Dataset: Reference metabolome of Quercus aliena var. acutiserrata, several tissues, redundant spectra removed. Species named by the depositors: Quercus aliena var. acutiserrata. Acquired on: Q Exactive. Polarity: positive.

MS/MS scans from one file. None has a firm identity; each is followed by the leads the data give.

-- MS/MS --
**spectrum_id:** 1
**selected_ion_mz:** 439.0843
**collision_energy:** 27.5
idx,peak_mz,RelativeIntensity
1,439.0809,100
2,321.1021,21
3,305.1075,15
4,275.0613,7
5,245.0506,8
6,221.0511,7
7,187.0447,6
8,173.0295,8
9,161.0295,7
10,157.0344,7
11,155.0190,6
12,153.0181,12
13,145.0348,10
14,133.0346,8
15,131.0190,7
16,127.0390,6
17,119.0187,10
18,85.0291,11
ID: Small ions: 127.0390 C6H7O3+. Formula: undetermined. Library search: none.

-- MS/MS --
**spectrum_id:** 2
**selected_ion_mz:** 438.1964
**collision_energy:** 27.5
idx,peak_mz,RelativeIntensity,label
1,145.0857,35,C7H13O3+
2,127.0753,7,C7H11O2+
3,104.0709,100,C4H10NO2+
4,86.0605,19,C4H8NO+
5,71.0498,17,C4H7O+
6,62.0608,41,C2H8NO+
ID: Ion formula probably C18H32NO11+.

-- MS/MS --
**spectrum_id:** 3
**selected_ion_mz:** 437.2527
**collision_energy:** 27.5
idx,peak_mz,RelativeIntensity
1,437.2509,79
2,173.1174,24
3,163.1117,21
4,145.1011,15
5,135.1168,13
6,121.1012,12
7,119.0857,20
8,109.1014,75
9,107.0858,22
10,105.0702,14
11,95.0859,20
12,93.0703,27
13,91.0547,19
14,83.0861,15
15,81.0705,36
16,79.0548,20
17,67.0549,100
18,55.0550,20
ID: Small ions: 173.1174 C9H17O3+, 163.1117 C11H15O+, 145.1011 C11H13+, 135.1168 C10H15+, 121.1012 C9H13+, 119.0857 C9H11+, 109.1014 C8H13+, 107.0858 C8H11+, 105.0702 C8H9+, 95.0859 C7H11+, 93.0703 C7H9+, 91.0547 C7H7+, 83.0861 C6H11+, 81.0705 C6H9+, 79.0548 C6H7+. Formula: undetermined. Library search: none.

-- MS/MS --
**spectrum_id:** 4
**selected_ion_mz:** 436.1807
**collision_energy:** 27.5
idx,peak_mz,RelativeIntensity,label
1,283.0808,7,
2,153.0182,11,C7H5O4+
3,151.0389,7,C8H7O3+
4,139.0387,4,C7H7O3+
5,127.0391,5,C6H7O3+
6,121.0285,23,C7H5O2+
7,107.0494,100,C7H7O+
8,97.0288,8,C5H5O2+
9,95.0496,5,C6H7O+
10,85.0289,11,C4H5O2+
11,81.0341,4,C5H5O+
12,79.0548,4,C6H7+
13,73.0291,5,C3H5O2+
14,69.0342,7,C4H5O+
ID: Ion formula probably C18H30NO11+. The call may need more than this one scan.
Structure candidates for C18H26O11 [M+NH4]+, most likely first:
  OCc1ccccc1OC1OC(COC2OCC(O)(CO)C2O)C(O)C(O)C1O (0.04)
  OCc1ccc(OC2OC(COC3OCC(O)(CO)C3O)C(O)C(O)C2O)cc1 (0.04)
  OCC1(O)COC(OCC2OC(OCc3ccc(O)cc3)C(O)C(O)C2O)C1O (0.03)
  something else (0.89)

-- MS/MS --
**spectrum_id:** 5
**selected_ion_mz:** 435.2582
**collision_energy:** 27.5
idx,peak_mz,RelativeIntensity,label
1,417.1539,22,
2,237.1846,99,C15H25O2+ (C6H14O7 lost)
3,233.0804,24,C13H13O4+
4,219.1740,100,C15H23O+
5,201.1635,54,C15H21+
6,191.1792,37,C14H23+
7,181.0493,45,C9H9O4+
8,167.0701,46,C9H11O3+
9,159.1167,31,C12H15+
10,145.1009,29,C11H13+
11,135.1167,27,C10H15+
12,121.1012,28,C9H13+
13,109.1014,25,C8H13+
14,107.0858,32,C8H11+
15,105.0702,19,C8H9+
16,95.0859,40,C7H11+
17,93.0703,24,C7H9+
18,81.0704,24,C6H9+
ID: Ion formula probably C21H39O9+.
Structure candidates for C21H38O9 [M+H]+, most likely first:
  CC1(C)CCC(OC2OC(CO)C(O)C(O)C2O)C2(C)C1C(O)CC(C)(O)C2CO (0.14)
  CC(C)(O)C1CCC2(C)C(OC3OC(CO)C(O)C(O)C3O)CC(O)C(C)(O)C2C1 (0.04)
  something else (0.82)

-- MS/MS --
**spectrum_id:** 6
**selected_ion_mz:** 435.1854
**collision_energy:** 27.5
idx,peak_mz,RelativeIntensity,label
1,417.1740,10,
2,305.1226,28,C13H21O8+ (C6H10O3 lost)
3,187.0598,15,C8H11O5+
4,147.0649,16,C6H11O4+
5,145.0858,25,C7H13O3+
6,129.0545,26,C6H9O3+
7,127.0752,8,C7H11O2+
8,127.0390,10,C6H7O3+
9,121.0286,7,C7H5O2+
10,101.0600,46,C5H9O2+
11,99.0444,10,C5H7O2+
12,85.0289,6,C4H5O2+
13,83.0497,100,C5H7O+
14,81.0341,12,C5H5O+
15,71.0498,34,C4H7O+
16,69.0342,20,C4H5O+
17,55.0550,39,C4H7+
18,53.0393,6,C4H5+
ID: Ion formula probably C19H31O11+.

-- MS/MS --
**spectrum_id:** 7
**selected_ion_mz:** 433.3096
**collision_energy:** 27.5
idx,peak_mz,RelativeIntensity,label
1,157.1011,23,C12H13+
2,153.0545,38,
3,151.1114,29,C10H15O+
4,145.1010,25,C11H13+
5,137.0960,22,C9H13O+
6,133.1011,20,C10H13+
7,125.0962,26,C8H13O+
8,121.1013,26,C9H13+
9,119.0856,57,C9H11+
10,107.0858,22,C8H11+
11,105.0701,28,C8H9+
12,95.0859,25,C7H11+
13,93.0703,29,C7H9+
14,91.0546,27,C7H7+
15,85.0653,100,C5H9O+
16,81.0705,22,C6H9+
17,59.0499,60,C3H7O+
18,55.0550,29,C4H7+
ID: Ion formula probably C30H41O2+.
Structure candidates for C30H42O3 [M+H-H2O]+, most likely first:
  CC(C=CC=C(C)C=CC1=C(C)CC(O)CC1(C)C)=CC=CC=C(C)C=CC(=O)C(C)(C)O (0.06)
  CC(C=CC=C(C)C=CC12OC1(C)CC(O)CC2(C)C)=CC=CC=C(C)C=CC=C(C)CO (in silico) (0.05)
  something else (0.89)

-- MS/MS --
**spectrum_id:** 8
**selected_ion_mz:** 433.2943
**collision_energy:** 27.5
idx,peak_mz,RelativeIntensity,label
1,433.2972,38,C26H41O5+ precursor
2,415.2831,100,
3,397.2727,46,C26H37O3+ (2 H2O lost)
4,379.2622,32,C26H35O2+ (3 H2O lost)
5,207.1375,54,C13H19O2+
6,195.1378,51,C12H19O2+
7,189.1272,41,C13H17O+
8,175.1115,59,C12H15O+
9,147.1166,70,C11H15+
10,135.1166,69,C10H15+
11,133.1010,80,C10H13+
12,121.1012,35,C9H13+
13,119.0856,60,C9H11+
14,107.0857,81,C8H11+
15,105.0701,47,C8H9+
16,95.0859,46,C7H11+
17,93.0703,44,C7H9+
18,81.0704,39,C6H9+
ID: Composition C26H41O5+; not identified further.

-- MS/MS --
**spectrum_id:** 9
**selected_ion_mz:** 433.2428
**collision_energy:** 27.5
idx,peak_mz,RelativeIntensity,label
1,403.1382,43,
2,271.1900,83,C15H27O4+ (C6H10O5 lost)
3,253.1431,44,C14H21O4+ (C7H16O5 lost)
4,235.1325,53,C14H19O3+ (C7H18O6 lost)
5,217.1221,48,C14H17O2+
6,181.0493,79,C9H9O4+
7,179.1429,46,C12H19O+
8,161.1323,55,C12H17+
9,119.0857,47,C9H11+
10,105.0701,56,C8H9+
11,97.0288,69,C5H5O2+
12,95.0859,100,C7H11+
13,93.0703,58,C7H9+
14,85.0289,84,C4H5O2+
15,81.0705,99,C6H9+
16,69.0342,44,C4H5O+
17,67.0550,45,C5H7+
18,61.0292,67,C2H5O2+
ID: Ion formula probably C21H37O9+.

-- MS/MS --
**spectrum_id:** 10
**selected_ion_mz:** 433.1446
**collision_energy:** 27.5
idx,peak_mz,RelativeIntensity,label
1,433.1436,37,C17H25N2O11+ precursor
2,271.0921,67,C11H15N2O6+ (C6H10O5 lost)
3,253.0816,35,C11H13N2O5+ (C6H12O6 lost)
4,245.0575,27,
5,237.0858,21,
6,236.0778,23,
7,235.0698,23,
8,219.0760,28,C11H11N2O3+
9,203.0818,21,C11H11N2O2+
10,191.0815,27,C10H11N2O2+
11,174.0551,30,C10H8NO2+
12,173.0709,27,C10H9N2O+
13,162.0551,47,C9H8NO2+
14,153.0181,100,C7H5O4+
15,146.0598,55,C9H8NO+
16,97.0288,31,C5H5O2+
17,85.0290,59,C4H5O2+
18,69.0342,27,C4H5O+
ID: Ion formula probably C17H25N2O11+.

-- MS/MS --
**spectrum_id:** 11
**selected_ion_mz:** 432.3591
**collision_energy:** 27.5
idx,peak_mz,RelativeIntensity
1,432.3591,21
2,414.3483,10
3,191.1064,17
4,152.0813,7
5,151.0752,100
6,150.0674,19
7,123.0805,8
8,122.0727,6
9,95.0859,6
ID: Tentative formulas, best first: C26H46N3O2+ 0.54. Top candidate: [M+H]+ of C26H45N3O2. Under C26H46N3O2+: fragments: 414.3483 C26H44N3O+, 191.1064 C12H15O2+, 151.0752 C9H11O2+, 123.0805 C8H11O+, 95.0859 C7H11+. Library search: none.

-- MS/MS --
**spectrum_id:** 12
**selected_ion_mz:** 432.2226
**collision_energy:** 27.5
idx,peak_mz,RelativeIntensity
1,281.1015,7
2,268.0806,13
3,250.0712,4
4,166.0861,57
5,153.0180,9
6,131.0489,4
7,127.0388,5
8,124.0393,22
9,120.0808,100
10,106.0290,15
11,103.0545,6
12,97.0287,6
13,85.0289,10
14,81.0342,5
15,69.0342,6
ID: Tentative formulas, best first: C20H34NO9+ 0.73. Top candidate: [M+NH4]+ of C20H30O9. Under C20H34NO9+: peaks explained: 166.0861 C9H12NO2+, 153.0180 C7H5O4+, 131.0489 C9H7O+, 127.0388 C6H7O3+, 103.0545 C8H7+, 97.0287 C5H5O2+, 85.0289 C4H5O2+, 81.0342 C5H5O+, 69.0342 C4H5O+. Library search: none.

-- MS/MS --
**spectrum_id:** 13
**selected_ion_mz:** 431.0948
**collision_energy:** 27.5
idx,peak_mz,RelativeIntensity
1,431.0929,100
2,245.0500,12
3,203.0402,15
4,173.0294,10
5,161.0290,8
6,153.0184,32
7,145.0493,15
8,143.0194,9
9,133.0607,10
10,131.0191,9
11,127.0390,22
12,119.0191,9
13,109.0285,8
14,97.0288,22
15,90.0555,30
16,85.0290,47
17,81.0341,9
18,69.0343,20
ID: Small ions: 127.0390 C6H7O3+, 109.0285 C6H5O2+, 97.0288 C5H5O2+, 90.0555 C3H8NO2+, 85.0290 C4H5O2+, 81.0341 C5H5O+. Formula: undetermined. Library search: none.

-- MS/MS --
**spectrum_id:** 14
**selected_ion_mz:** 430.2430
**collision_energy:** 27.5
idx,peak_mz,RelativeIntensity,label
1,430.2462,20,C21H36NO8+ precursor
2,250.1800,58,C15H24NO2+ (C6H12O6 lost)
3,232.1693,27,C15H22NO+ (C6H14O7 lost)
4,220.1687,28,
5,207.1377,29,C13H19O2+
6,189.1268,20,C13H17O+
7,137.0959,100,C9H13O+
8,135.1167,20,C10H15+
9,133.0497,19,C5H9O4+
10,123.0804,21,C8H11O+
11,119.1067,38,C6H15O2+
12,119.0856,24,C9H11+
13,115.0393,19,C5H7O3+
14,107.0857,36,C8H11+
15,105.0702,22,C8H9+
16,97.0289,24,C5H5O2+
17,85.0289,32,C4H5O2+
18,69.0342,25,C4H5O+
ID: Ion formula probably C21H36NO8+.

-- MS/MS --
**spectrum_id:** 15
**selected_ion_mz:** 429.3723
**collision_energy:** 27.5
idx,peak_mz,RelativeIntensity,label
1,429.3730,14,C29H49O2+ precursor
2,205.1222,23,C13H17O2+
3,191.1065,5,C12H15O2+
4,165.0909,100,C10H13O2+
5,149.0960,7,C10H13O+
6,137.0961,9,C9H13O+
7,81.0706,5,C6H9+
8,57.0707,5,C4H9+
ID: C29H49O2+; most likely C29H48O2 as [M+H]+. No structure assigned.
Structure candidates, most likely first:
  Cc1c(C)c2c(c(C)c1O)CCC(C)(C=CCC(C)CCCC(C)CCCC(C)C)O2 as [M+H]+ (0.15)
  Cc1c(C)c2c(c(C)c1O)CCC(C)(CCCC(C)CCCC(C)CCCC(C)(C)O)O2 as [M+H-H2O]+ (0.06)
  Cc1c(C)c2c(c(C)c1O)CCC(C)(CCCC(C)CC(O)CC(C)CCCC(C)C)O2 as [M+H-H2O]+ (0.03)
  something else (0.76)
